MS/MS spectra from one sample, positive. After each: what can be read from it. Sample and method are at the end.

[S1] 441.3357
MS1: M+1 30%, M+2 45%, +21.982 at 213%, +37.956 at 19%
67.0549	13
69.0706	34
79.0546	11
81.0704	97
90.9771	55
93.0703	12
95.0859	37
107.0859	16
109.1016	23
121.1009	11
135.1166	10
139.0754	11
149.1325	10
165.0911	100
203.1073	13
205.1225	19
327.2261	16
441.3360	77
Fragments: 205.1225 C13H17O2+, 165.0911 C10H13O2+, 109.1016 C8H13+, 95.0859 C7H11+, 81.0704 C6H9+, 69.0706 C5H9+. C29H45O3+; most likely C29H44O3 as [M+H]+. No structure assigned. Estimated probability 0.78. RT 10.6 min. Collision energy 40.
Possible structures for C29H44O3 [M+H]+ (probability): Vatiquinone, CC(C)=CCCC(C)=CCCC(C)=CCCC(C)(O)CCC1=C(C)C(=O)C(C)=C(C)C1=O 41% | 13'-hydroxy-alpha-tocotrienol, CC(=CCCC(C)=CCCC(C)=CCCC1(C)CCc2c(C)c(O)c(C)c(C)c2O1)CO 13% | CC(C)=CCCC(C)=CCCC(C)=CCCC1(C)CCc2c(CO)c(O)c(C)c(C)c2O1 6% | not listed 40%

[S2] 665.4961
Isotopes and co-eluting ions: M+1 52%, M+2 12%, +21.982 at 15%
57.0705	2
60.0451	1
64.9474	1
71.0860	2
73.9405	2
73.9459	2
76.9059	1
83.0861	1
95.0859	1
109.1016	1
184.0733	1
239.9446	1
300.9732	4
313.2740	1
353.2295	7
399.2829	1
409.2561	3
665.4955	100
Ion formula probably C37H70NaO8+. The call may need more than this one scan. Estimated probability 0.52. RT 10.6 min. Collision energy 40.

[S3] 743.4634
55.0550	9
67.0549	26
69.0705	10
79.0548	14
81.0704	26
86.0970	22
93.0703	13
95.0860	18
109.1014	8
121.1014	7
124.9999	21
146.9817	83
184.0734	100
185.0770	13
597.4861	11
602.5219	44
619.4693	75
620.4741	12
Small ions: 95.0860 C7H11+, 86.0970 C5H12N+, 81.0704 C6H9+, 79.0548 C6H7+, 67.0549 C5H7+. Formula: undetermined. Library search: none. The spectrum may be mixed. RT 10.6 min. Collision energy 40.

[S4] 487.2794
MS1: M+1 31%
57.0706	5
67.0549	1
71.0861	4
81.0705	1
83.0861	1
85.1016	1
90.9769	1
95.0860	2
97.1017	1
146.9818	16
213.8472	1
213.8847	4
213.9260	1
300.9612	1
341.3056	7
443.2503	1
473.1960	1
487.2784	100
Fragments: 341.3056 C21H41O3+, 146.9818 C2H5NaO4P+. C23H45NaO7P+; most likely C23H45O7P as [M+Na]+. No structure assigned. Estimated probability 0.74. RT 10.6 min. Collision energy 40.
Possible structures for C23H45O7P [M+Na]+ (probability): CCCCCCCCCCCCCCCCCC(=O)OCC(O)COP1(=O)OCCO1 (in silico) 12% | C=COP(=O)(O)OCC(CO)OC(=O)CCCCCCCCCCCCCCCCC 8% | not listed 80%

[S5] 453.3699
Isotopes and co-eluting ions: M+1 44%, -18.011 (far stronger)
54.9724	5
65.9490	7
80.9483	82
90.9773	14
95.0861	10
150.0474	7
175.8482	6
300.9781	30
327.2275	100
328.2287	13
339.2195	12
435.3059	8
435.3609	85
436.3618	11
Precursor loses H2O to 435.3609. Small ions: 95.0861 C7H11+. Formula: undetermined. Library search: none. RT 10.6 min. Collision energy 40.

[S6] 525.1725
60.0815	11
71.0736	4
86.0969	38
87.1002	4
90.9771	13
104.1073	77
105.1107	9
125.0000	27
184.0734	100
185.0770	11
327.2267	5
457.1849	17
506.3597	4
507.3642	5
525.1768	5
Small ions: 104.1073 C5H14NO+, 86.0969 C5H12N+, 60.0815 C3H10N+. Often a marker: 104.1073 (choline); isomers are possible. Formula: undetermined. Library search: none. The spectrum may be mixed. RT 10.6 min. Collision energy 40.

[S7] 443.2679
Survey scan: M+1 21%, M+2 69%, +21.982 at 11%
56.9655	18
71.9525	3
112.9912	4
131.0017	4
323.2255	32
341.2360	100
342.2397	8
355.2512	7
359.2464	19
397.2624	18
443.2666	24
Precursor loses CH2O2 to 397.2624. Tentative formulas, best first: C23H40ClN2O4+ 0.12. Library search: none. RT 10.6 min. Collision energy 40.

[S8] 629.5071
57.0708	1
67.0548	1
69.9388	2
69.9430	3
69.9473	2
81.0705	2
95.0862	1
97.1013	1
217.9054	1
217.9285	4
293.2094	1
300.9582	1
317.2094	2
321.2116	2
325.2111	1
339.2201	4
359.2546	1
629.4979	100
Reads as inorganic or metal-containing ion. A better scan would help confirm this. Estimated probability 0.78. The spectrum may be mixed. RT 10.6 min. Collision energy 40.

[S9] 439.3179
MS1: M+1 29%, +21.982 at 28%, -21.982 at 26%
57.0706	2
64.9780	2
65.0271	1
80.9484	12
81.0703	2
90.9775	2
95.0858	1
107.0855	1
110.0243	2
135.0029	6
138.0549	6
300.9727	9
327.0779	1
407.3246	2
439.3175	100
Small ions: 110.0243 C5H4NO2+, 107.0855 C8H11+, 95.0858 C7H11+, 81.0703 C6H9+, 57.0706 C4H9+. Formula: undetermined. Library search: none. RT 10.6 min. Collision energy 40.

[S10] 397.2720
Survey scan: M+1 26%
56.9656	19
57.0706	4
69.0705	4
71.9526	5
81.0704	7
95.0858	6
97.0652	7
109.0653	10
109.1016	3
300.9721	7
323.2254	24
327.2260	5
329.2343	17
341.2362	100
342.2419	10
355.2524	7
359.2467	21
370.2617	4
Ion formula probably C21H42KO4+. Another ion of the same compound would help confirm this. Some main peaks are unassigned, so the spectrum may be mixed. RT 10.7 min. Collision energy 40.

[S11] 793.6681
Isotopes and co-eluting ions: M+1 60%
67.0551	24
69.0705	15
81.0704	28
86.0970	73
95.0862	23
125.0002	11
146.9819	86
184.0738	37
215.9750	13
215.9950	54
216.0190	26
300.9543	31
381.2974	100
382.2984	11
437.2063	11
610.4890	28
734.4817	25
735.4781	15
Small ions: 95.0862 C7H11+, 86.0970 C5H12N+, 81.0704 C6H9+, 69.0705 C5H9+. Formula: undetermined. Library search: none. RT 10.7 min. Collision energy 40.

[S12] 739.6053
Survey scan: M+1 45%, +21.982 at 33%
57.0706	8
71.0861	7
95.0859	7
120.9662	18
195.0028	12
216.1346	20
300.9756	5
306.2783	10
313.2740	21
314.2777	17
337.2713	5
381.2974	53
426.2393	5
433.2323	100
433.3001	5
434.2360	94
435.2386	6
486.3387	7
Ion formula probably C42H84NaO8+. Some main peaks are unassigned, so the spectrum may be mixed. RT 10.7 min. Collision energy 40.

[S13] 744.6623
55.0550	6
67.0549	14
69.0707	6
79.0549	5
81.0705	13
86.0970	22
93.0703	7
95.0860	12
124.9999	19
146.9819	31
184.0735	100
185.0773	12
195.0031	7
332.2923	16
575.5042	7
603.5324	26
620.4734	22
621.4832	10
Small ions: 95.0860 C7H11+, 93.0703 C7H9+, 86.0970 C5H12N+, 81.0705 C6H9+, 67.0549 C5H7+. Formula: undetermined. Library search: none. The spectrum may be mixed. RT 10.7 min. Collision energy 40.

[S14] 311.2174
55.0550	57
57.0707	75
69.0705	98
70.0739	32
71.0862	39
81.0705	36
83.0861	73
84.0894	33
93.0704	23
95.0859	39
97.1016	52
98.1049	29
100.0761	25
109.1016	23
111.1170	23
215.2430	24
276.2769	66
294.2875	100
Ion formula probably C16H32NaO4+. Estimated probability 0.76. The spectrum may be mixed. RT 10.7 min. Collision energy 40.

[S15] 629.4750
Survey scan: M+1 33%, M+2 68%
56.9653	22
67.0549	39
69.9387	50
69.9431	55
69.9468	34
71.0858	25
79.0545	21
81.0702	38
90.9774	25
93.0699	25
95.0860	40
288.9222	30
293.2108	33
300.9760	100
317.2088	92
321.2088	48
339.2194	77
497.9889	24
Composition C37H66NaO6+; not identified further. A better scan would help confirm this. RT 10.7 min. Collision energy 40.

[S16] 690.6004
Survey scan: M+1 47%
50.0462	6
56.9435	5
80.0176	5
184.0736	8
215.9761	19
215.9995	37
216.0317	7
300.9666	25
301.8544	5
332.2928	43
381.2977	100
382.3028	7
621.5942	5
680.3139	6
Ion formula probably C41H81NNaO5+. Another ion of the same compound would help confirm this. Estimated probability 0.71. RT 10.7 min. Collision energy 40.

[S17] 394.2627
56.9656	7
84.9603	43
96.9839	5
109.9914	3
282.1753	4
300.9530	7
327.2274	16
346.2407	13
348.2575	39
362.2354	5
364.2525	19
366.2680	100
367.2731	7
Precursor loses CO to 366.2680, CH2O2 to 348.2575. Formula: undetermined. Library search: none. The spectrum may be mixed. RT 10.7 min. Collision energy 40.

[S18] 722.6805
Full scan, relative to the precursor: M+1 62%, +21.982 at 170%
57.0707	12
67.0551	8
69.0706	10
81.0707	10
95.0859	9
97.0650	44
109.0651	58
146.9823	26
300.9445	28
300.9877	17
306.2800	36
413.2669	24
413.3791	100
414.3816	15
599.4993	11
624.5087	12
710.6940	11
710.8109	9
Main product ions: 413.3791 C29H49O+, 109.0651 C7H9O+. Ion formula probably C49H88NO2+. Estimated probability 0.81. RT 10.7 min. Collision energy 40.

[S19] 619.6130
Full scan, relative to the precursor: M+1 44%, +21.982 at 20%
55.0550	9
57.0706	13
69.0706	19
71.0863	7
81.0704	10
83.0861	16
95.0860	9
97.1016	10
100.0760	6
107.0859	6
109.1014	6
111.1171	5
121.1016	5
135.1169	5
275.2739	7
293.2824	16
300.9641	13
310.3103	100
Peaks explained: 310.3103 C20H40NO+, 83.0861 C6H11+, 69.0706 C5H9+. Ion formula probably C40H79N2O2+. Estimated probability 0.80. RT 10.7 min. Collision energy 40.

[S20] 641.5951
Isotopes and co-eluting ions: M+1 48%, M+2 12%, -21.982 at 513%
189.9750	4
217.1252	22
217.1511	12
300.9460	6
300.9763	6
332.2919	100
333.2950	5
Ion formula probably C40H78N2NaO2+. Another ion of the same compound would help confirm this. RT 10.7 min. Collision energy 40.

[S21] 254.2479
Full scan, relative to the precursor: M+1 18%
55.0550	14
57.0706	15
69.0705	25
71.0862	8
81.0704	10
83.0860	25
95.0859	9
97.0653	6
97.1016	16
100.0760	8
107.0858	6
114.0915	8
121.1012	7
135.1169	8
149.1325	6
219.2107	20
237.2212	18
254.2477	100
Precursor loses NH3 to 237.2212, H2O + NH3 to 219.2107. Assigned ions: 237.2212 C16H29O+, 219.2107 C16H27+, 97.1016 C7H13+, 83.0860 C6H11+, 69.0705 C5H9+, 57.0706 C4H9+. C16H32NO+; most likely C16H31NO as [M+H]+. No structure assigned. Estimated probability 0.75. RT 10.7 min. Collision energy 40.

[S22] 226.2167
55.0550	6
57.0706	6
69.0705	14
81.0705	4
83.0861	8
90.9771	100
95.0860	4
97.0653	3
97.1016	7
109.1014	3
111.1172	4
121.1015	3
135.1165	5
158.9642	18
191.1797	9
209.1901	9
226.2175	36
Assigned ions: 209.1901 C14H25O+, 191.1797 C14H23+, 69.0705 C5H9+. Composition C14H28NO+; not identified further. Some main peaks are unassigned, so the spectrum may be mixed. The spectrum may be mixed. RT 10.7 min. Collision energy 40.

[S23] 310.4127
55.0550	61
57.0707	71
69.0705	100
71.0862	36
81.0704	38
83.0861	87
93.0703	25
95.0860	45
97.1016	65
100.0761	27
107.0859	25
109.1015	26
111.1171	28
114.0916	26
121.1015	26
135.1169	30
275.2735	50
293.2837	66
Small ions: 97.1016 C7H13+, 83.0861 C6H11+, 69.0705 C5H9+, 57.0707 C4H9+, 55.0550 C4H7+. Formula: undetermined. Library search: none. The spectrum may be mixed. RT 10.7 min. Collision energy 40.

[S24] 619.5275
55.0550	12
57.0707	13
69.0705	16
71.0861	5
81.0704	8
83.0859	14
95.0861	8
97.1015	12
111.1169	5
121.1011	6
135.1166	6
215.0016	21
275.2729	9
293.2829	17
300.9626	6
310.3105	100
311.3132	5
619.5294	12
Small ions: 97.1015 C7H13+, 95.0861 C7H11+, 83.0859 C6H11+, 69.0705 C5H9+, 55.0550 C4H7+. Formula: undetermined. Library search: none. The spectrum may be mixed. RT 10.7 min. Collision energy 40.

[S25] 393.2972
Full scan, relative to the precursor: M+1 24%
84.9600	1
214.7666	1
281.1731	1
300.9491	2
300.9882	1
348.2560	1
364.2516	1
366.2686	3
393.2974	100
Composition C22H42NaO4+; not identified further. A better scan would help confirm this. RT 10.7 min. Collision energy 40.

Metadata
Source: Triticum aestivum
Instrument: Thermo Q Exactive HF-X Orbitrap
Material: grain
Method: positive polarity, C18
Extract: 80% methanol
Strain: Zhoumai 22
Sample: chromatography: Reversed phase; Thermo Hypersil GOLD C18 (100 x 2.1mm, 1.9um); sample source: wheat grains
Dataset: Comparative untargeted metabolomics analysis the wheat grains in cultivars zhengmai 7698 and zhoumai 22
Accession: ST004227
